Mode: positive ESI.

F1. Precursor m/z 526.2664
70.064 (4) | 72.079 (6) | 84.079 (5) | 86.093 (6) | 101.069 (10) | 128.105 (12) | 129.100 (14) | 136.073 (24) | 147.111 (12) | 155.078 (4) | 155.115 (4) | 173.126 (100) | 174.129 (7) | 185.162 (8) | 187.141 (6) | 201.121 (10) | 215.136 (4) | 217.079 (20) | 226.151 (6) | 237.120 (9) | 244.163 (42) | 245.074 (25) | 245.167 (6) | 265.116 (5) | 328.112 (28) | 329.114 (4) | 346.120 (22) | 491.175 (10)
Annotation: By mass alone: 101.069 C4H9N2O+, 84.079 C5H10N+, 72.079 C4H10N+. RT = 2.7 min

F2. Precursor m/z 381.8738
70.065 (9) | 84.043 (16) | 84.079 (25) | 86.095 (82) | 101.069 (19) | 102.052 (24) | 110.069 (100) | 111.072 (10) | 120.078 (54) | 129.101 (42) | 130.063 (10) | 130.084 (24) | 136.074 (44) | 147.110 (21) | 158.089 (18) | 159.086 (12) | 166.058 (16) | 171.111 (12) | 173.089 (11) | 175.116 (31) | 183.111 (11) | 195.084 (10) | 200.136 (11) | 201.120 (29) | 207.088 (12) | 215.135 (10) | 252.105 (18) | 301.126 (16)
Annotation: By mass alone: 147.110 C6H15N2O2+, 101.069 C4H9N2O+, 86.095 C5H12N+, 84.079 C5H10N+, 70.065 C4H8N+. RT = 2.9 min

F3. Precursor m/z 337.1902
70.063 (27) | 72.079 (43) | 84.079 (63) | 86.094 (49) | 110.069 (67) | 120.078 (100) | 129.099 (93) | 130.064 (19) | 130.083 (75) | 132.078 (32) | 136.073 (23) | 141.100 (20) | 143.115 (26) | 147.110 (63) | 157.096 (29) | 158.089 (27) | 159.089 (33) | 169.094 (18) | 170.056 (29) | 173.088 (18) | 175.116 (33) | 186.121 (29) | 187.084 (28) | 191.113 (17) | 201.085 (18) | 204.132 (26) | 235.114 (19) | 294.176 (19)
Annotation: By mass alone: 147.110 C6H15N2O2+, 84.079 C5H10N+, 72.079 C4H10N+, 70.063 C4H8N+. RT = 2.7 min

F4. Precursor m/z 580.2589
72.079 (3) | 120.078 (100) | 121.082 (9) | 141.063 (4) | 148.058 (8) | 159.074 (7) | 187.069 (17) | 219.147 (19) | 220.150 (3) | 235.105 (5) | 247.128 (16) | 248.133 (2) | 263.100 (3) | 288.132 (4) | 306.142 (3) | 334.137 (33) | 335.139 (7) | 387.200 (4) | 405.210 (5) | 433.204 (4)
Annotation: Likely formula C26H37N5O10 ([M+H]+, ion C26H38N5O10+). Likely class: Polypeptides. A better scan would help confirm this. Confidence 0.91. RT = 2.7 min.
Candidates for C26H37N5O10 [M+H]+, with the chance of each: CC(N)C(=O)NC(CC(=O)O)C(=O)NC(Cc1ccccc1)C(=O)NC(C(=O)NC(CCC(=O)O)C(=O)O)C(C)C (in silico) (15%); none of these (85%)
Peaks: 334.137 C16H20N3O5+; 288.132 C15H18N3O3+; 247.128 C10H19N2O5+; 235.105 C12H15N2O3+; 219.147 C13H19N2O+; 187.069 C7H11N2O4+; 159.074 C6H11N2O3+

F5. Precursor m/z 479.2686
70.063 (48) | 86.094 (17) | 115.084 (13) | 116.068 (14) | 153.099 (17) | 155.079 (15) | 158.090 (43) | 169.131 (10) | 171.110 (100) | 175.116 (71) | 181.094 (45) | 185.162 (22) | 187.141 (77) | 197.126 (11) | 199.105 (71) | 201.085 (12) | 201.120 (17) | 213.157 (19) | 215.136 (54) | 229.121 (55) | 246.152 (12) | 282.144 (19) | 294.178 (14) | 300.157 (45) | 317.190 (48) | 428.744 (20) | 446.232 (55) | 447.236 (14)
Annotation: By mass alone: 116.068 C5H10NO2+, 115.084 C5H11N2O+, 86.094 C5H12N+, 70.063 C4H8N+. RT = 2.8 min

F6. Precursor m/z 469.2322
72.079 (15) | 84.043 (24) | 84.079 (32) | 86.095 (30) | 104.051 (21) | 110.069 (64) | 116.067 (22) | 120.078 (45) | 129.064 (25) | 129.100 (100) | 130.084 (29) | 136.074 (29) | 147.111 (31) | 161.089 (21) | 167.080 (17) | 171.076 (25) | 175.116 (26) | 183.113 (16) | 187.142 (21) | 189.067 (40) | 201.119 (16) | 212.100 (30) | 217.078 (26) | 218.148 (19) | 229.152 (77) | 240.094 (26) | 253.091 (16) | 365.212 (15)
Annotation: By mass alone: 86.095 C5H12N+, 84.079 C5H10N+, 72.079 C4H10N+. RT = 2.7 min

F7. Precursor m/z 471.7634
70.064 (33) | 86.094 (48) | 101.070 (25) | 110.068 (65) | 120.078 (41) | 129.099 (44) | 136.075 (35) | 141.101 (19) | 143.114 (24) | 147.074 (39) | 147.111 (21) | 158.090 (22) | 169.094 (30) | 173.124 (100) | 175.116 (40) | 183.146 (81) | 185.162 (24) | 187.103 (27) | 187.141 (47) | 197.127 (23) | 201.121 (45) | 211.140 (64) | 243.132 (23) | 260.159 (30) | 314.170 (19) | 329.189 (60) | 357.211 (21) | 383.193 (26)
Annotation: By mass alone: 147.074 C5H11N2O3+, 101.070 C4H9N2O+, 86.094 C5H12N+, 70.064 C4H8N+. RT = 2.8 min

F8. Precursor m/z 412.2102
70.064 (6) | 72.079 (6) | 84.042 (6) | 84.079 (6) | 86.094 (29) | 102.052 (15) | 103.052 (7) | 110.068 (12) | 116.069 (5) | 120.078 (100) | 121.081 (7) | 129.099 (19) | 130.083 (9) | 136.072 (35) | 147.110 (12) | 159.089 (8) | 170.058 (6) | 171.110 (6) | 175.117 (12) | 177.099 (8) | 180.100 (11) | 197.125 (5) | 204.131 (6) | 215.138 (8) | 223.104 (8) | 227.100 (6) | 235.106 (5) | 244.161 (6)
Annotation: By mass alone: 147.110 C6H15N2O2+, 116.069 C5H10NO2+, 86.094 C5H12N+, 84.079 C5H10N+, 72.079 C4H10N+, 70.064 C4H8N+. RT = 2.9 min

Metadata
Organism or sample type: Mus musculus
MS platform: maXis
Material: feces
Time: day 15
Method: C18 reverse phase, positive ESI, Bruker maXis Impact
Treatment: Salmonella infection
Sex: female
Extract: 50% methanol
Health: unhealthy (Salmonella infected)
Project: SEED - Mouse Fecal Samples
